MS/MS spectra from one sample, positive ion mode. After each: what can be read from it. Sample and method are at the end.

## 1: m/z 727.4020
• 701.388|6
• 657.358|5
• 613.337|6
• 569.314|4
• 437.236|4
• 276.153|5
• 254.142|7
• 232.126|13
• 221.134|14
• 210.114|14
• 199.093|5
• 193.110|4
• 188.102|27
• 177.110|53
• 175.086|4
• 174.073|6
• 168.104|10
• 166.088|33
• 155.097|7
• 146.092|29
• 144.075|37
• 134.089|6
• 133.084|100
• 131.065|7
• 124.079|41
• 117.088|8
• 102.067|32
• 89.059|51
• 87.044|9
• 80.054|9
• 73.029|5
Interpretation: Small ions: 144.075 C5H10N3O2+, 89.059 C4H9O2+. Possible markers: 89.059 (polyethylene glycol unit). RT 4.9 min.

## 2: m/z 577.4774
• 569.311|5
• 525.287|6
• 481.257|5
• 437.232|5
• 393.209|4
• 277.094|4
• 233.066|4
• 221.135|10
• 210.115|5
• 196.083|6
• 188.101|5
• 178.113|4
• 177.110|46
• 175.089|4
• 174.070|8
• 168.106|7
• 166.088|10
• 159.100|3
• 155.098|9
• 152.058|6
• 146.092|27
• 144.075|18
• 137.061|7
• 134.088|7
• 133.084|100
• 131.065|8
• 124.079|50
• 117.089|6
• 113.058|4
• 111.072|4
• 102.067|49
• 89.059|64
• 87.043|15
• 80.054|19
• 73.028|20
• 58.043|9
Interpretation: Small ions: 144.075 C5H10N3O2+, 89.059 C4H9O2+, 87.043 C4H7O2+, 73.028 C3H5O2+. Possible markers: 89.059 (polyethylene glycol unit). RT 4.9 min.

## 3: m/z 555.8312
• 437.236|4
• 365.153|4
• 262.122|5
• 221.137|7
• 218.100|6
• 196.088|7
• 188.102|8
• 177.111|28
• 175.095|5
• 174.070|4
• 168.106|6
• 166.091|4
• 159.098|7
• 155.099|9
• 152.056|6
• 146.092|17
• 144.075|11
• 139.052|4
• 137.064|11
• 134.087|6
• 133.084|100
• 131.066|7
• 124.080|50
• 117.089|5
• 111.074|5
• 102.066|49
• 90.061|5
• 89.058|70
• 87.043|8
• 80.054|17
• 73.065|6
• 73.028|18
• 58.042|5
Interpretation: Small ions: 144.075 C5H10N3O2+, 89.058 C4H9O2+, 87.043 C4H7O2+, 73.065 C4H9O+, 73.028 C3H5O2+. Possible markers: 89.058 (polyethylene glycol unit). RT 4.5 min.

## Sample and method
Sample origin: Homo sapiens
MS platform: impact
Study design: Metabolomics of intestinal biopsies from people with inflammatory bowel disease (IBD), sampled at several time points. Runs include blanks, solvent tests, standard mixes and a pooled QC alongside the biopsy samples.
Sample metadata: clinical group: inflammatory bowel disease; material: intestinal biopsy
Tags: IBD, Biopsy, GNPS, metabolomics
Accession: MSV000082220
